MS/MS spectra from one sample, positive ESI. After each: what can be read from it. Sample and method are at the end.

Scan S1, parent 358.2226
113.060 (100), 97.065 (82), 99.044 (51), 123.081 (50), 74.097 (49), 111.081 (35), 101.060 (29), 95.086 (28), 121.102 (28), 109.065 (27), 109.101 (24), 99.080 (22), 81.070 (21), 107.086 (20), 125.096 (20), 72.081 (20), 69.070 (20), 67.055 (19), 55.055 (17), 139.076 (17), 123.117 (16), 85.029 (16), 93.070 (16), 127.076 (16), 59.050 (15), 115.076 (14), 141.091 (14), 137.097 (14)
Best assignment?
Tentative composition C18H32NO6+. Estimated probability 0.89. Observed at 3.9 min.
Peaks:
  55.055 C4H7+
  59.050 C3H7O+
  67.055 C5H7+
  69.070 C5H9+
  81.070 C6H9+
  85.029 C4H5O2+
  93.070 C7H9+
  95.086 C7H11+
  97.065 C6H9O+
  99.044 C5H7O2+
  99.080 C6H11O+
  101.060 C5H9O2+
  107.086 C8H11+
  109.065 C7H9O+
  109.101 C8H13+
  111.081 C7H11O+
  113.060 C6H9O2+
  115.076 C6H11O2+
  123.117 C9H15+
  125.096 C8H13O+
  127.076 C7H11O2+
  137.097 C9H13O+
  139.076 C8H11O2+
  141.091 C8H13O2+

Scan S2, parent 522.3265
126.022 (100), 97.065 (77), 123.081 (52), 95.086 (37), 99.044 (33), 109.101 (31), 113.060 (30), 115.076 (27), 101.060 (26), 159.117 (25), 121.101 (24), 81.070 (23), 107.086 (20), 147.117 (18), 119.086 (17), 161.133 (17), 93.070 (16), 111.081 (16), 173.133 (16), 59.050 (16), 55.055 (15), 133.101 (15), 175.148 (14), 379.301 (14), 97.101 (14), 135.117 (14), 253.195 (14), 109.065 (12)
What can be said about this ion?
Tentative composition C29H48NO5S+. This scan alone may not settle the call. Estimated probability 0.87. Observed at 3.9 min.
Peaks:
  55.055 C4H7+
  59.050 C3H7O+
  81.070 C6H9+
  93.070 C7H9+
  95.086 C7H11+
  97.065 C6H9O+
  97.101 C7H13+
  99.044 C5H7O2+
  101.060 C5H9O2+
  107.086 C8H11+
  109.065 C7H9O+
  109.101 C8H13+
  111.081 C7H11O+
  113.060 C6H9O2+
  115.076 C6H11O2+
  119.086 C9H11+
  126.022 C2H8NO3S+
  133.101 C10H13+
  135.117 C10H15+
  147.117 C11H15+
  159.117 C12H15+
  161.133 C12H17+
  173.133 C13H17+
  175.148 C13H19+
  253.195 C19H25+
  379.301 C27H39O+

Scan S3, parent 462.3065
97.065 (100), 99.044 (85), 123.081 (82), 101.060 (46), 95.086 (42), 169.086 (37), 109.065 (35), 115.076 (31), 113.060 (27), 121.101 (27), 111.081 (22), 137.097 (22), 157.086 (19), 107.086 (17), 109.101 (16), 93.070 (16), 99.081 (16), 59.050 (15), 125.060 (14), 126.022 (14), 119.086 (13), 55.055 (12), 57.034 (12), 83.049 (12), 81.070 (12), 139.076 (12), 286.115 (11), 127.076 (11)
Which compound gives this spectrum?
Tentative composition C23H44NO8+. Estimated probability 0.63. Observed at 3.9 min.
Peaks:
  55.055 C4H7+
  57.034 C3H5O+
  59.050 C3H7O+
  81.070 C6H9+
  83.049 C5H7O+
  93.070 C7H9+
  95.086 C7H11+
  97.065 C6H9O+
  99.044 C5H7O2+
  99.081 C6H11O+
  101.060 C5H9O2+
  107.086 C8H11+
  109.065 C7H9O+
  109.101 C8H13+
  111.081 C7H11O+
  113.060 C6H9O2+
  115.076 C6H11O2+
  119.086 C9H11+
  125.060 C7H9O2+
  127.076 C7H11O2+
  137.097 C9H13O+
  139.076 C8H11O2+
  157.086 C8H13O3+
  169.086 C9H13O3+

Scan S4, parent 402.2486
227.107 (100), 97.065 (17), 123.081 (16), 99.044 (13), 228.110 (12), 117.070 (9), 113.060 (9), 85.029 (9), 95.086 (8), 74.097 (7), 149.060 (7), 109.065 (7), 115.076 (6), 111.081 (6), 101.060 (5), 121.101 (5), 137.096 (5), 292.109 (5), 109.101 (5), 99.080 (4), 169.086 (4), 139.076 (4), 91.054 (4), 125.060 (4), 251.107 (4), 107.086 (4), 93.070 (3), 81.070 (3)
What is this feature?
Tentative composition C20H36NO7+. This ion alone may not settle the call. Much of the strong signal is not assigned to this ion. Observed at 3.9 min.

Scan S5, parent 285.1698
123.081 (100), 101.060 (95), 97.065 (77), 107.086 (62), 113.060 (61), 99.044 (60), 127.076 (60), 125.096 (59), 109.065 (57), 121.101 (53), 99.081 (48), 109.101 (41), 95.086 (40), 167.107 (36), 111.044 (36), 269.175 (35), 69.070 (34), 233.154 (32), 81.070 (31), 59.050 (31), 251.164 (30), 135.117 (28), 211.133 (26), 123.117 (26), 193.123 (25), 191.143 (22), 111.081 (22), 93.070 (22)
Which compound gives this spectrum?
C15H25O5+; most likely C15H24O5 as [M+H]+. No structure assigned. Estimated probability 0.73. Observed at 3.9 min.
Peaks:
  59.050 C3H7O+
  69.070 C5H9+
  81.070 C6H9+
  93.070 C7H9+
  95.086 C7H11+
  97.065 C6H9O+
  99.044 C5H7O2+
  99.081 C6H11O+
  101.060 C5H9O2+
  107.086 C8H11+
  109.065 C7H9O+
  109.101 C8H13+
  111.044 C6H7O2+
  111.081 C7H11O+
  113.060 C6H9O2+
  123.117 C9H15+
  125.096 C8H13O+
  127.076 C7H11O2+
  135.117 C10H15+
  167.107 C10H15O2+
  191.143 C13H19O+
  193.123 C12H17O2+
  211.133 C12H19O3+

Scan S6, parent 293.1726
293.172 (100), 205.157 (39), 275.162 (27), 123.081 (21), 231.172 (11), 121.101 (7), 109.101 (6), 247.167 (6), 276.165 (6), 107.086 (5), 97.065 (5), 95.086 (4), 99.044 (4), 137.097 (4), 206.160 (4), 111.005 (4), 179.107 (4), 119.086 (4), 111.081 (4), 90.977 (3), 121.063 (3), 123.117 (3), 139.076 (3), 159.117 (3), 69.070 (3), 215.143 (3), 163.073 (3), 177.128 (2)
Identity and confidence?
C15H26NaO4+; most likely C15H26O4 as [M+Na]+. No structure assigned. Estimated probability 0.88. Observed at 3.9 min.
Peaks:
  69.070 C5H9+
  95.086 C7H11+
  97.065 C6H9O+
  99.044 C5H7O2+
  107.086 C8H11+
  109.101 C8H13+
  111.005 C3H4NaO3+
  111.081 C7H11O+
  119.086 C9H11+
  121.063 C6H10NaO+
  123.117 C9H15+
  137.097 C9H13O+
  139.076 C8H11O2+
  159.117 C12H15+
  163.073 C8H12NaO2+
  177.128 C12H17O+
  179.107 C11H15O2+
  205.157 C12H22NaO+
  215.143 C15H19O+
  231.172 C14H24NaO+
  247.167 C14H24NaO2+
  275.162 C15H24NaO3+
  293.172 C15H26NaO4+ (precursor)

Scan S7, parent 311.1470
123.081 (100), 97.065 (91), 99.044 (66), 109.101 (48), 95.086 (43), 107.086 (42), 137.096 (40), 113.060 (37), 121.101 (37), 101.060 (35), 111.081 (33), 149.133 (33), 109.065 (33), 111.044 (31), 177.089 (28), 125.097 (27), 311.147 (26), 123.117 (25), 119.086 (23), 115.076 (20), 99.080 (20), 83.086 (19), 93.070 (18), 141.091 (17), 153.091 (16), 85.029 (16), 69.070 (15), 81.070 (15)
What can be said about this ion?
C14H24NaO6+; most likely C14H24O6 as [M+Na]+. No structure assigned. This ion alone may not settle the call. Estimated probability 0.71. Observed at 3.9 min.
Peaks:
  69.070 C5H9+
  81.070 C6H9+
  83.086 C6H11+
  85.029 C4H5O2+
  93.070 C7H9+
  95.086 C7H11+
  97.065 C6H9O+
  99.044 C5H7O2+
  99.080 C6H11O+
  101.060 C5H9O2+
  107.086 C8H11+
  109.065 C7H9O+
  109.101 C8H13+
  111.044 C6H7O2+
  111.081 C7H11O+
  113.060 C6H9O2+
  115.076 C6H11O2+
  119.086 C9H11+
  123.117 C9H15+
  125.097 C8H13O+
  137.096 C9H13O+
  141.091 C8H13O2+
  149.133 C11H17+
  153.091 C9H13O2+
  177.089 C9H14NaO2+
  311.147 C14H24NaO6+ (precursor)

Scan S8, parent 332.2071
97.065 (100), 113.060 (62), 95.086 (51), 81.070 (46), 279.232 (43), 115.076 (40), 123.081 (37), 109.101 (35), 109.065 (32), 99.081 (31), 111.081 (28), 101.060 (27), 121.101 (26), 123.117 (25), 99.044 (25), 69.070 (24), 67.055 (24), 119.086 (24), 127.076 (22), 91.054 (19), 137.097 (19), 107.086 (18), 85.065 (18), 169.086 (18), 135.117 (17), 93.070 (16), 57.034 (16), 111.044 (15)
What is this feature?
C16H30NO6+; most likely C16H26O6 as [M+NH4]+. No structure assigned. Estimated probability 0.90. Observed at 3.8 min.
Peaks:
  57.034 C3H5O+
  67.055 C5H7+
  69.070 C5H9+
  81.070 C6H9+
  85.065 C5H9O+
  91.054 C7H7+
  93.070 C7H9+
  95.086 C7H11+
  97.065 C6H9O+
  99.044 C5H7O2+
  99.081 C6H11O+
  101.060 C5H9O2+
  107.086 C8H11+
  109.065 C7H9O+
  109.101 C8H13+
  111.044 C6H7O2+
  111.081 C7H11O+
  113.060 C6H9O2+
  115.076 C6H11O2+
  119.086 C9H11+
  123.117 C9H15+
  127.076 C7H11O2+
  135.117 C10H15+
  137.097 C9H13O+
  169.086 C9H13O3+

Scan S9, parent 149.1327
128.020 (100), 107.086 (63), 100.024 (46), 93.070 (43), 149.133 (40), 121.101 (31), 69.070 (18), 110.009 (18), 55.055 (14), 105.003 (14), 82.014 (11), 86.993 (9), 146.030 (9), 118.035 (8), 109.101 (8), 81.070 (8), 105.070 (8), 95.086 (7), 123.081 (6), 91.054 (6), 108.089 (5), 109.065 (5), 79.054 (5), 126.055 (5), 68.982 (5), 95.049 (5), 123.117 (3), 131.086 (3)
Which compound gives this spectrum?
The ion is C11H17+. Observed at 3.8 min.

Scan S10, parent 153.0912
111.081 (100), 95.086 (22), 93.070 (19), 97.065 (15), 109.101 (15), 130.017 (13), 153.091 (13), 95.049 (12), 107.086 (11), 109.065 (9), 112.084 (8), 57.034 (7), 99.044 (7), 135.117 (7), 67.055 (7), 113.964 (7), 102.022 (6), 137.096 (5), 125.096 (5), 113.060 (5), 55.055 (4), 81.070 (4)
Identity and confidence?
The ion is C9H13O2+. This scan alone may not settle the call. Estimated probability 0.98. Observed at 3.9 min.
Peaks:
  55.055 C4H7+
  57.034 C3H5O+
  67.055 C5H7+
  81.070 C6H9+
  93.070 C7H9+
  95.049 C6H7O+
  95.086 C7H11+
  97.065 C6H9O+
  99.044 C5H7O2+
  107.086 C8H11+
  109.065 C7H9O+
  109.101 C8H13+
  111.081 C7H11O+
  113.060 C6H9O2+
  125.096 C8H13O+
  153.091 C9H13O2+ (precursor)

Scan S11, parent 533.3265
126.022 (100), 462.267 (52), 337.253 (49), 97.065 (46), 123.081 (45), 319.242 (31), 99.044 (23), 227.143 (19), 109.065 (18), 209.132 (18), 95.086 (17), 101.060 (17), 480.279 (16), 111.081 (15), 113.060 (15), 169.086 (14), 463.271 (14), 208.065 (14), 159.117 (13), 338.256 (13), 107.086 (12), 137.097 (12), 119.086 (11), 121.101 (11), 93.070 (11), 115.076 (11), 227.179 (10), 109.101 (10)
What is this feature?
[M+NH4]+ of C26H45NO7S; probably Taurocholic acid, CC(CCC(=O)NCCS(=O)(=O)O)C1CCC2C3C(O)CC4CC(O)CCC4(C)C3CC(O)C12C or a near isomer. Likely class: Steroids and steroid derivatives. Estimated probability 0.79. Observed at 4.0 min.
Peaks:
  93.070 C7H9+
  95.086 C7H11+
  97.065 C6H9O+
  99.044 C5H7O2+
  101.060 C5H9O2+
  107.086 C8H11+
  109.065 C7H9O+
  109.101 C8H13+
  111.081 C7H11O+
  113.060 C6H9O2+
  115.076 C6H11O2+
  119.086 C9H11+
  126.022 C2H8NO3S+
  137.097 C9H13O+
  159.117 C12H15+
  169.086 C9H13O3+
  208.065 C7H14NO4S+
  227.143 C16H19O+
  227.179 C17H23+
  462.267 C26H40NO4S+
  480.279 C26H42NO5S+

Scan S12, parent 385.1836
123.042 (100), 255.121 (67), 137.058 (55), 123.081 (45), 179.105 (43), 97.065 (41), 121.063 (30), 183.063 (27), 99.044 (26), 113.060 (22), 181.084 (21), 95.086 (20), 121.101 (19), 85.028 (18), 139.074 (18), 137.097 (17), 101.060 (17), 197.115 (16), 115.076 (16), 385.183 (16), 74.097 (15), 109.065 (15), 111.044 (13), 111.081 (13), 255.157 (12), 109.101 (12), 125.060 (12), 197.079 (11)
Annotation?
Tentative composition C17H30NaO8+. This ion alone may not settle the call. Estimated probability 0.51. Observed at 3.9 min.
Peaks:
  85.028 C4H5O2+
  95.086 C7H11+
  97.065 C6H9O+
  99.044 C5H7O2+
  101.060 C5H9O2+
  109.065 C7H9O+
  109.101 C8H13+
  111.044 C6H7O2+
  111.081 C7H11O+
  113.060 C6H9O2+
  115.076 C6H11O2+
  121.063 C6H10NaO+
  123.042 C5H8NaO2+
  125.060 C7H9O2+
  137.058 C6H10NaO2+
  137.097 C9H13O+
  139.074 C6H12NaO2+
  179.105 C9H16NaO2+
  181.084 C8H14NaO3+
  183.063 C7H12NaO4+
  197.079 C8H14NaO4+
  197.115 C9H18NaO3+
  255.121 C11H20NaO5+
  255.157 C12H24NaO4+
  385.183 C17H30NaO8+ (precursor)

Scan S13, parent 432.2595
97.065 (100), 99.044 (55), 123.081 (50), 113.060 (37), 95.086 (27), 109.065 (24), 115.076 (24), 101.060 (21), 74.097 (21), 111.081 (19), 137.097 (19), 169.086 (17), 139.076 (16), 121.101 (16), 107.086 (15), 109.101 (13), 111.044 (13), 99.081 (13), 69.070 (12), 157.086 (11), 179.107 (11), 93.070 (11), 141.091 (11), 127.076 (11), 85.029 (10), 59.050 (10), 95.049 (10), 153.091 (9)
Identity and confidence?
Tentative composition C21H38NO8+. Estimated probability 0.80. Observed at 3.9 min.
Peaks:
  59.050 C3H7O+
  69.070 C5H9+
  85.029 C4H5O2+
  93.070 C7H9+
  95.049 C6H7O+
  95.086 C7H11+
  97.065 C6H9O+
  99.044 C5H7O2+
  99.081 C6H11O+
  101.060 C5H9O2+
  107.086 C8H11+
  109.065 C7H9O+
  109.101 C8H13+
  111.044 C6H7O2+
  111.081 C7H11O+
  113.060 C6H9O2+
  115.076 C6H11O2+
  127.076 C7H11O2+
  137.097 C9H13O+
  139.076 C8H11O2+
  141.091 C8H13O2+
  153.091 C9H13O2+
  157.086 C8H13O3+
  169.086 C9H13O3+
  179.107 C11H15O2+

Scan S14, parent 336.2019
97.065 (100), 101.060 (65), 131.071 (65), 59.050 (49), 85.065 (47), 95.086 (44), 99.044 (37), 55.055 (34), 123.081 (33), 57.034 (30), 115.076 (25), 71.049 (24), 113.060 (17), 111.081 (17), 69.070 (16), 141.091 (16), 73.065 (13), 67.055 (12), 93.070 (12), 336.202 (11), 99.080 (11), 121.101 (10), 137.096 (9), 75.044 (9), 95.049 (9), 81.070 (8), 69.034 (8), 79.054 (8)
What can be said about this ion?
C15H30NO7+; most likely C15H26O7 as [M+NH4]+. No structure assigned. Estimated probability 0.84. Observed at 3.8 min.
Peaks:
  55.055 C4H7+
  57.034 C3H5O+
  59.050 C3H7O+
  67.055 C5H7+
  69.034 C4H5O+
  69.070 C5H9+
  71.049 C4H7O+
  73.065 C4H9O+
  75.044 C3H7O2+
  79.054 C6H7+
  81.070 C6H9+
  85.065 C5H9O+
  93.070 C7H9+
  95.049 C6H7O+
  95.086 C7H11+
  97.065 C6H9O+
  99.044 C5H7O2+
  99.080 C6H11O+
  101.060 C5H9O2+
  111.081 C7H11O+
  113.060 C6H9O2+
  115.076 C6H11O2+
  131.071 C6H11O3+
  137.096 C9H13O+
  141.091 C8H13O2+
  336.202 C15H30NO7+ (precursor)

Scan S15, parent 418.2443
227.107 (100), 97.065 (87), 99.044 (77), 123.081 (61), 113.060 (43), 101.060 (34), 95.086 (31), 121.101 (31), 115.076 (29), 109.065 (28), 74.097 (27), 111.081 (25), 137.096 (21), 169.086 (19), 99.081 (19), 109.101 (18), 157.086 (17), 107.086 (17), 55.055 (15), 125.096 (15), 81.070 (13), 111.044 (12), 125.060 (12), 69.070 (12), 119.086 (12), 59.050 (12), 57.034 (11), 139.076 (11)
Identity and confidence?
Tentative composition C20H36NO8+. Estimated probability 0.77. Observed at 3.9 min.
Peaks:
  55.055 C4H7+
  57.034 C3H5O+
  59.050 C3H7O+
  69.070 C5H9+
  81.070 C6H9+
  95.086 C7H11+
  97.065 C6H9O+
  99.044 C5H7O2+
  99.081 C6H11O+
  101.060 C5H9O2+
  107.086 C8H11+
  109.065 C7H9O+
  109.101 C8H13+
  111.044 C6H7O2+
  111.081 C7H11O+
  113.060 C6H9O2+
  115.076 C6H11O2+
  119.086 C9H11+
  125.060 C7H9O2+
  125.096 C8H13O+
  137.096 C9H13O+
  139.076 C8H11O2+
  157.086 C8H13O3+
  169.086 C9H13O3+
  227.107 C15H15O2+

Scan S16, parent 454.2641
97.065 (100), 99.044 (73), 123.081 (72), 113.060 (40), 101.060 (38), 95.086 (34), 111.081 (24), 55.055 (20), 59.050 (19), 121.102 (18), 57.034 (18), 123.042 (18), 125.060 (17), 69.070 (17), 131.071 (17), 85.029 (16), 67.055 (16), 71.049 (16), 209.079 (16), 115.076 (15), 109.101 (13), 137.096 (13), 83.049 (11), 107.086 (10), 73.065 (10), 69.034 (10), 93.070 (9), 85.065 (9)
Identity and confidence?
C20H40NO10+; most likely C20H36O10 as [M+NH4]+. No structure assigned. Estimated probability 0.83. Observed at 4.0 min.
Peaks:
  55.055 C4H7+
  57.034 C3H5O+
  59.050 C3H7O+
  67.055 C5H7+
  69.034 C4H5O+
  69.070 C5H9+
  71.049 C4H7O+
  73.065 C4H9O+
  83.049 C5H7O+
  85.029 C4H5O2+
  85.065 C5H9O+
  93.070 C7H9+
  95.086 C7H11+
  97.065 C6H9O+
  99.044 C5H7O2+
  101.060 C5H9O2+
  107.086 C8H11+
  109.101 C8H13+
  111.081 C7H11O+
  113.060 C6H9O2+
  115.076 C6H11O2+
  125.060 C7H9O2+
  131.071 C6H11O3+
  137.096 C9H13O+

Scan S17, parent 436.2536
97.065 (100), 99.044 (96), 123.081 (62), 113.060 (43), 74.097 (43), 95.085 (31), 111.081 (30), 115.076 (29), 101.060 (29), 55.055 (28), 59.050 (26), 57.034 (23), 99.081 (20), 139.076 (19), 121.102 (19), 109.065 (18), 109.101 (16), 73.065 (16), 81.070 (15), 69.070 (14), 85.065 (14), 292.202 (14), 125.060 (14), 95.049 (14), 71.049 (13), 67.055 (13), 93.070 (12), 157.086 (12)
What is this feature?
Tentative composition C20H38NO9+. Estimated probability 0.87. Observed at 4.0 min.
Peaks:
  55.055 C4H7+
  57.034 C3H5O+
  59.050 C3H7O+
  67.055 C5H7+
  69.070 C5H9+
  71.049 C4H7O+
  73.065 C4H9O+
  81.070 C6H9+
  85.065 C5H9O+
  93.070 C7H9+
  95.049 C6H7O+
  95.085 C7H11+
  97.065 C6H9O+
  99.044 C5H7O2+
  99.081 C6H11O+
  101.060 C5H9O2+
  109.065 C7H9O+
  109.101 C8H13+
  111.081 C7H11O+
  113.060 C6H9O2+
  115.076 C6H11O2+
  125.060 C7H9O2+
  139.076 C8H11O2+
  157.086 C8H13O3+

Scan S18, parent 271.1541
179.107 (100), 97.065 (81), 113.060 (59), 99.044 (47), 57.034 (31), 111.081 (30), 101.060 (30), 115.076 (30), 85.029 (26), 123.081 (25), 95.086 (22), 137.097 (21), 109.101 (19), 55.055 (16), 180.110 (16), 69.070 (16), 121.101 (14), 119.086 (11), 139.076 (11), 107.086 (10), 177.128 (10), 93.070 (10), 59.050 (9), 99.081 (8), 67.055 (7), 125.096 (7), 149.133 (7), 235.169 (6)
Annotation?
C14H23O5+; most likely C14H22O5 as [M+H]+. No structure assigned. Estimated probability 0.86. Observed at 3.9 min.
Peaks:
  55.055 C4H7+
  57.034 C3H5O+
  59.050 C3H7O+
  67.055 C5H7+
  69.070 C5H9+
  85.029 C4H5O2+
  93.070 C7H9+
  95.086 C7H11+
  97.065 C6H9O+
  99.044 C5H7O2+
  99.081 C6H11O+
  101.060 C5H9O2+
  107.086 C8H11+
  109.101 C8H13+
  111.081 C7H11O+
  113.060 C6H9O2+
  115.076 C6H11O2+
  119.086 C9H11+
  125.096 C8H13O+
  137.097 C9H13O+
  139.076 C8H11O2+
  149.133 C11H17+
  177.128 C12H17O+
  179.107 C11H15O2+

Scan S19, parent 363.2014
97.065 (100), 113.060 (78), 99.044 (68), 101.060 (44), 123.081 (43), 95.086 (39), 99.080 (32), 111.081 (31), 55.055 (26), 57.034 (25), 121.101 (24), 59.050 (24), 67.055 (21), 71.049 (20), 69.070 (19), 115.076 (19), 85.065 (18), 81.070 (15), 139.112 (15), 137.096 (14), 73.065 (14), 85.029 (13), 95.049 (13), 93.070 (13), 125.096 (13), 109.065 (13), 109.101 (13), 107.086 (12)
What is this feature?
Tentative composition C17H31O8+. Estimated probability 0.68. Observed at 3.9 min.
Peaks:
  55.055 C4H7+
  57.034 C3H5O+
  59.050 C3H7O+
  67.055 C5H7+
  69.070 C5H9+
  71.049 C4H7O+
  73.065 C4H9O+
  81.070 C6H9+
  85.029 C4H5O2+
  85.065 C5H9O+
  93.070 C7H9+
  95.049 C6H7O+
  95.086 C7H11+
  97.065 C6H9O+
  99.044 C5H7O2+
  99.080 C6H11O+
  101.060 C5H9O2+
  107.086 C8H11+
  109.065 C7H9O+
  109.101 C8H13+
  111.081 C7H11O+
  113.060 C6H9O2+
  115.076 C6H11O2+
  125.096 C8H13O+
  137.096 C9H13O+
  139.112 C9H15O+

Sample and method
Species: Mus musculus
MS platform: Q Exactive
Preparation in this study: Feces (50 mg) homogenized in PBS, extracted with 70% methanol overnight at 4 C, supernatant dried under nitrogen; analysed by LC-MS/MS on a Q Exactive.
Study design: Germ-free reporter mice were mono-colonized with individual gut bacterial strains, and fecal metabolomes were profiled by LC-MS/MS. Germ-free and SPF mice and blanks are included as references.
Material: feces
Treatment: mono-colonized with Enterococcus faecalis
Dataset: Mono-Colonized GF Reporter Mice
